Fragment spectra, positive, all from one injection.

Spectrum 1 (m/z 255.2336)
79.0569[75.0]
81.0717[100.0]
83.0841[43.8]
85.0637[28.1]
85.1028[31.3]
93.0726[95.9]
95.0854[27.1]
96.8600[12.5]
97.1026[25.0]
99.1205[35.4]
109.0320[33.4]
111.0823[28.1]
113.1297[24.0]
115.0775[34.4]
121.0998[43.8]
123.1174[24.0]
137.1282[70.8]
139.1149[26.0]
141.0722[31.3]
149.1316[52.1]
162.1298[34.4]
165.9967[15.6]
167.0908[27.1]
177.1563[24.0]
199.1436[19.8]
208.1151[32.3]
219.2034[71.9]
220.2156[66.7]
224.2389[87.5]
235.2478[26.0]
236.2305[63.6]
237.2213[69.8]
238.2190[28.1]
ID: Tentative composition C16H31O2+. tR 272 s.

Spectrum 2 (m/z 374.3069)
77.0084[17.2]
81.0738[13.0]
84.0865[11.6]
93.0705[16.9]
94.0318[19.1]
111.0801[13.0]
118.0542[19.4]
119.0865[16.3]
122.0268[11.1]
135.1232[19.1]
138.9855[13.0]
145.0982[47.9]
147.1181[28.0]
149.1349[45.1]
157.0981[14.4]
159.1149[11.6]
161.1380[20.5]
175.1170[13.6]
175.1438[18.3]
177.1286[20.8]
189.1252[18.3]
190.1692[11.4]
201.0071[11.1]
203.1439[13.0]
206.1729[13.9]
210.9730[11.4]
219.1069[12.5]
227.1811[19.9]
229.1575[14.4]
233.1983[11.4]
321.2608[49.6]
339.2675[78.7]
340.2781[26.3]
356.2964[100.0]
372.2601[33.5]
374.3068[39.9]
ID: The ion is C24H40NO2+. Much of the strong signal is not assigned to this ion. tR 273 s.

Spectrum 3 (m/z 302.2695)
81.0690[2.5]
95.0860[2.5]
109.1035[2.6]
117.0726[3.1]
119.0869[2.7]
121.1022[4.2] [C9H13+]
129.0693[3.9]
131.0854[6.5] [C10H11+]
133.1024[4.2] [C10H13+]
135.1189[3.9]
145.1042[6.4]
147.1180[3.9]
161.1353[2.0]
212.2382[8.6] [C14H30N+ (C3H6O3 lost)]
240.2329[100.0] [C15H30NO+ (C2H6O2 lost)]
241.2369[20.1]
274.2752[17.7] [C16H36NO2+ (CO lost)]
275.2802[5.2]
282.2802[4.5]
300.2843[2.2]
302.2670[4.4]
ID: C17H36NO3+; most likely C17H35NO3 as [M+H]+. No structure assigned. tR 279 s.

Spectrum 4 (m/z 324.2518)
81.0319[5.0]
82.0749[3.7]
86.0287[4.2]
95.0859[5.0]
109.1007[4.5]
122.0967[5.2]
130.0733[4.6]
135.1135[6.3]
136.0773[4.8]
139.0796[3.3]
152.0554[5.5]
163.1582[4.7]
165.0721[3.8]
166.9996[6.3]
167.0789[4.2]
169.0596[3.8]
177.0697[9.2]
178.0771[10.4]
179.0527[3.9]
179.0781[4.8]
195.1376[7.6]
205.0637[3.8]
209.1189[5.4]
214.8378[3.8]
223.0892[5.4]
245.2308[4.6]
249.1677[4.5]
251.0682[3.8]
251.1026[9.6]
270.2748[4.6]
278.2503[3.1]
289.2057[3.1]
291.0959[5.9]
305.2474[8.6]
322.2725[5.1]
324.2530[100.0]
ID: Tentative composition C17H35NNaO3+. Another ion of the same compound would help confirm this. tR 281 s.

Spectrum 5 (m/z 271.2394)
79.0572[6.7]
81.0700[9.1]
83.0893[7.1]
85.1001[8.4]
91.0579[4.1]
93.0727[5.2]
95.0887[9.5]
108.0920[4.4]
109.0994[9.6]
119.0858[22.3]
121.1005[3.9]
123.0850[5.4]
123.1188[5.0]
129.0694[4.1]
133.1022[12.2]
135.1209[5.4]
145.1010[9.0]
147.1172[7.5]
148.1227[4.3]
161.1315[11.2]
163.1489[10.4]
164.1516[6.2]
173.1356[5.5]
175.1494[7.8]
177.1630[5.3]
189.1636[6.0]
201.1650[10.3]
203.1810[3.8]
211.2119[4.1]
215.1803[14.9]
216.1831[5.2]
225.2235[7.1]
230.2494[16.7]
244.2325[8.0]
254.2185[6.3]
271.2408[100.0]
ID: Small ions: 163.1489 C12H19+, 81.0700 C6H9+. No confident formula. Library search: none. tR 282 s.

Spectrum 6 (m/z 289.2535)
81.0715[26.0]
83.0890[7.3]
91.0556[5.4] [C7H7+]
93.0716[8.8]
95.0866[37.5] [C7H11+]
105.0718[7.0]
107.0862[20.8] [C8H11+]
109.1024[23.8] [C8H13+]
119.0872[10.8] [C9H11+]
121.1020[43.0] [C9H13+]
123.1177[15.6] [C9H15+]
131.0852[5.6]
133.1036[9.0]
135.1176[16.6] [C10H15+]
137.1319[6.2]
147.1171[17.6] [C11H15+]
149.1332[41.4] [C11H17+]
150.1357[5.7]
151.1135[10.7] [C10H15O+]
159.1165[13.3]
161.1325[17.1] [C12H17+]
163.1505[19.1]
165.1277[8.5] [C11H17O+]
173.1324[10.5]
175.1479[15.1]
177.1649[6.8] [C13H21+]
189.1646[9.2] [C14H21+]
191.1790[5.8]
201.1648[6.3] [C15H21+ (C5H12O lost)]
215.1804[8.6] [C16H23+ (C4H10O lost)]
217.1933[7.3]
229.1979[5.7]
231.2119[34.3] [C17H27+ (C3H6O lost)]
271.2420[79.9] [C20H31+ (H2O lost)]
272.2474[20.5]
289.2528[100.0] [C20H33O+ precursor]
ID: C20H33O+; most likely C20H32O as [M+H]+. No structure assigned. tR 283 s.

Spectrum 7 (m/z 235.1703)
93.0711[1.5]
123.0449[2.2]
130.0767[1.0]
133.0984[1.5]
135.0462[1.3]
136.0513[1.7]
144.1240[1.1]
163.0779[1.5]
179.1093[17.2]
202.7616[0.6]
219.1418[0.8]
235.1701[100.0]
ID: Tentative composition C15H23O2+. A better scan would help confirm this. tR 285 s.

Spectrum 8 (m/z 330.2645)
76.0406[100.0] [C2H6NO2+]
77.0466[3.2]
79.0554[3.0]
83.0855[6.2] [C6H11+]
84.0812[6.4] [C5H10N+]
86.0641[2.8]
93.0718[9.3]
97.1026[9.2] [C7H13+]
102.0699[2.8]
107.0861[11.0] [C8H11+]
111.1174[4.2] [C8H15+]
121.1016[18.3] [C9H13+]
123.1165[5.7]
125.1339[4.4] [C9H17+]
127.1501[3.8]
135.1193[7.9]
137.1370[3.7]
141.1274[3.7]
149.1036[3.0]
149.1343[3.3]
151.1111[3.6]
163.1467[3.0]
177.1525[4.3]
209.1567[2.8]
217.1606[3.5]
219.2124[15.5] [C16H27+]
227.1952[2.9]
237.1933[3.4]
237.2223[21.9] [C16H29O+ (C2H7NO3 lost)]
238.2250[7.3]
286.0306[3.0]
312.0752[2.8]
312.2518[46.1]
313.2559[8.1]
322.0510[3.4]
328.2335[2.8]
ID: [M+H]+ of C18H35NO4; probably 3-hydroxyhexadecanoyl glycine, CCCCCCCCCCCCCC(O)CC(=O)NCC(=O)O or a near isomer. Class: Carboxylic acids and derivatives. tR 289 s.
Candidates for C18H35NO4 [M+H]+, with the chance of each: 3-hydroxyhexadecanoyl glycine, CCCCCCCCCCCCCC(O)CC(=O)NCC(=O)O, p=0.78; not listed, p=0.22

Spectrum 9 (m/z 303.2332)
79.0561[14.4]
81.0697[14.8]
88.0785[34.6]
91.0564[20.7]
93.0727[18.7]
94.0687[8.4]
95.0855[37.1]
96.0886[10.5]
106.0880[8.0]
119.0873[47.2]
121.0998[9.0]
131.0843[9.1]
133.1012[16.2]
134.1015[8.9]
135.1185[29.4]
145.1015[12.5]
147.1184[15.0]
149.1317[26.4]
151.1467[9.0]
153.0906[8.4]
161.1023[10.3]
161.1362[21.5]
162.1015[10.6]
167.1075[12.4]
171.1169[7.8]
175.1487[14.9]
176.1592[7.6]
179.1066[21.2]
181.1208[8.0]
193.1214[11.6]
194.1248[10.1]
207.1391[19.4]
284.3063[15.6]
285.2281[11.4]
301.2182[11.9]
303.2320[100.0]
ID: The ion is C20H31O2+. tR 292 s.

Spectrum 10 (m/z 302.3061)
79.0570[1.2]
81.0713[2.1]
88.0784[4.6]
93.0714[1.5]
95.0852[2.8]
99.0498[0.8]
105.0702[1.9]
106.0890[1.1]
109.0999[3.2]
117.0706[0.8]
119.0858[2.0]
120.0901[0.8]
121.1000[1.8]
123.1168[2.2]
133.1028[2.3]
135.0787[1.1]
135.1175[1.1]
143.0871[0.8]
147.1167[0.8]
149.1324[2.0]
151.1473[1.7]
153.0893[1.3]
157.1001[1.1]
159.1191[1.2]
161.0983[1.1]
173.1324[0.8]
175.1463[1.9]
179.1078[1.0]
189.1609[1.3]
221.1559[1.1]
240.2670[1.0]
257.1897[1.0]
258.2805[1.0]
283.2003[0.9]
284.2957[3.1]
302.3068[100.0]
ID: Tentative composition C18H40NO2+. tR 293 s.

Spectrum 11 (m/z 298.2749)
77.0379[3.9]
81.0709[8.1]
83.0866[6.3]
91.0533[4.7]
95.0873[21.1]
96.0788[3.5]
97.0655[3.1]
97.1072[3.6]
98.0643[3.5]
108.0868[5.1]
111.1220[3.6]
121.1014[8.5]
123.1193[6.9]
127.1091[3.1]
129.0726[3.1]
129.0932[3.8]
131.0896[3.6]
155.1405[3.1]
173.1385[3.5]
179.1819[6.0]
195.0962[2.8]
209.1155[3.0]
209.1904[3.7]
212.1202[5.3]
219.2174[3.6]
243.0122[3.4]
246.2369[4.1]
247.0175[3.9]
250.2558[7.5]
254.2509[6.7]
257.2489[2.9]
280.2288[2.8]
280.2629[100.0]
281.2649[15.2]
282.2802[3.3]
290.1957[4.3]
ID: The ion is C18H36NO2+. tR 293 s.

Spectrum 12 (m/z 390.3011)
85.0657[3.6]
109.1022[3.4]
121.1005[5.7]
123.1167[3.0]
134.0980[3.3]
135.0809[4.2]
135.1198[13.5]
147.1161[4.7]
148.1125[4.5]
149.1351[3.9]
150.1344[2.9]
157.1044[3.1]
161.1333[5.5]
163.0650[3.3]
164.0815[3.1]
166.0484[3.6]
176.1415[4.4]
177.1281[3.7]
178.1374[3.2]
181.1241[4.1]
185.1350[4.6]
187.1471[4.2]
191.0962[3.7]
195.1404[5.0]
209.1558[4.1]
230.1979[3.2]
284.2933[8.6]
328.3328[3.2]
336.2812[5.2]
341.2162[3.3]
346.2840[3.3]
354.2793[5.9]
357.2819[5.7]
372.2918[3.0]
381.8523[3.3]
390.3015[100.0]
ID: The ion is C24H40NO3+. tR 293 s.

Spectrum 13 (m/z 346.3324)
76.0407[21.1] [C2H6NO2+]
80.0611[1.3]
81.0712[2.1] [C6H9+]
83.0863[1.5] [C6H11+]
85.1029[2.5]
88.0769[8.4] [C4H10NO+]
93.0709[1.2] [C7H9+]
95.0875[2.4]
97.1035[2.3]
102.0936[5.4]
107.0871[1.4] [C8H11+]
109.1018[1.7] [C8H13+]
111.0804[1.1]
121.1014[1.7] [C9H13+]
125.1332[1.0]
129.0701[1.1]
132.1068[1.1]
135.0420[2.0]
135.1177[2.0] [C10H15+]
137.1341[2.5] [C10H17+]
149.1298[2.1]
150.1117[1.4]
151.1499[1.3] [C11H19+]
233.2263[3.2]
240.2677[2.8]
251.2387[3.1] [C17H31O+ (C3H13NO2 lost)]
252.2412[1.9]
284.2959[28.1] [C18H38NO+ (C2H6O2 lost)]
285.2974[3.6]
298.3143[1.6]
326.2719[12.1]
327.2709[5.7]
328.3225[2.2] [C20H42NO2+ (H2O lost)]
344.2232[1.3]
344.3168[2.2]
346.3327[100.0] [C20H44NO3+ precursor]
ID: C20H44NO3+; most likely C20H43NO3 as [M+H]+. No structure assigned. tR 303 s.

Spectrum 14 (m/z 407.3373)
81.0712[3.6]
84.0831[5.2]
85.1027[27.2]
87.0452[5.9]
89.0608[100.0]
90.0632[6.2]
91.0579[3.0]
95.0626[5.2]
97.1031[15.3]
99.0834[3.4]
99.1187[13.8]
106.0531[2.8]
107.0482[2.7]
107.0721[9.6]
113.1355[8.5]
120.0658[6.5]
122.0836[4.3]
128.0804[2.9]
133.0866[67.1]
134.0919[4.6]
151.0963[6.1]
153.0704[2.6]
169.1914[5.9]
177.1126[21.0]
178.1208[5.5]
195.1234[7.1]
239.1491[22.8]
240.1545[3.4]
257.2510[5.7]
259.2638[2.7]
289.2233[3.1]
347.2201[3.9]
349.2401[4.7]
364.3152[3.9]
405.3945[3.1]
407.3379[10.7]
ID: Formula candidates: C22H47O6+ (score 0.70, explains 48%). If right, neutral C22H46O6, [M+H]+. Under C22H47O6+: assigned ions: 239.1491 C10H23O6+, 195.1234 C8H19O5+, 87.0452 C4H7O2+, 85.1027 C6H13+. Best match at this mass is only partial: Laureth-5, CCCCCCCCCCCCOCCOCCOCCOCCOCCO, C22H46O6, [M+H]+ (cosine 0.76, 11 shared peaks). tR 316 s.

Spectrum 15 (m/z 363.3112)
85.1029[32.0]
87.0463[5.0]
89.0606[100.0]
90.0645[6.0]
97.1025[4.2] [C7H13+]
107.0721[14.8]
108.0796[5.3]
113.1334[9.4] [C8H17+]
129.1051[3.4]
133.0876[76.8]
134.0865[6.6]
135.1030[3.5]
141.0660[4.9]
143.0702[3.4]
151.0978[17.0] [C6H15O4+]
160.0742[4.2]
165.0913[3.7]
169.0891[3.4]
169.1950[5.3]
170.2060[4.0]
177.1117[34.4]
194.9038[4.3]
195.1247[65.8] [C8H19O5+]
196.1293[4.2]
209.0952[5.7]
213.2184[3.1]
223.1121[3.5]
223.1497[4.2]
294.1688[3.6]
332.7545[4.3]
343.3759[3.8]
344.2928[3.6]
346.2174[4.3]
356.7141[3.2]
361.2801[5.7]
363.3121[24.5] [C20H43O5+ precursor]
ID: C20H43O5+; most likely C20H42O5 as [M+H]+. No structure assigned. Class: Organooxygen compounds. A better scan would help confirm this. tR 318 s.
Candidates for C20H42O5 [M+H]+, with the chance of each: 3,6,9,12-Tetraoxatetracosan-1-ol, CCCCCCCCCCCCOCCOCCOCCOCCO, p=0.30; 2-[2-[2-(2-dodecan-2-yloxyethoxy)ethoxy]ethoxy]ethanol, CCCCCCCCCCC(C)OCCOCCOCCOCCO, p=0.07; not listed, p=0.63

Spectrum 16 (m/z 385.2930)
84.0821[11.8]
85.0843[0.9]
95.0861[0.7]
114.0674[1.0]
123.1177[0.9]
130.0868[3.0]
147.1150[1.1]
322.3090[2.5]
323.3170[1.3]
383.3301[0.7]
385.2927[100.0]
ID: Small ions: 123.1177 C9H15+, 95.0861 C7H11+, 84.0821 C5H10N+. Commonly read as 84.0821 (lysine or pipecolate immonium), though other structures fit. No confident formula. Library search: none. tR 319 s.

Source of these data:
Species: Homo sapiens
Mass spectrometer: maXis
Preparation in this study: Fecal extracts analysed by untargeted LC-MS/MS on a Bruker maXis qTOF mass spectrometer.
Plant types per week: fewer than 5
Method: maXis qTOF LC-MS/MS
Material: feces
Title: Feature-Based Molecular Networking Workshop - American Gut subset with metadata for plant consumption
Keywords: AMG, workshop, feature-based molecular networking
Repository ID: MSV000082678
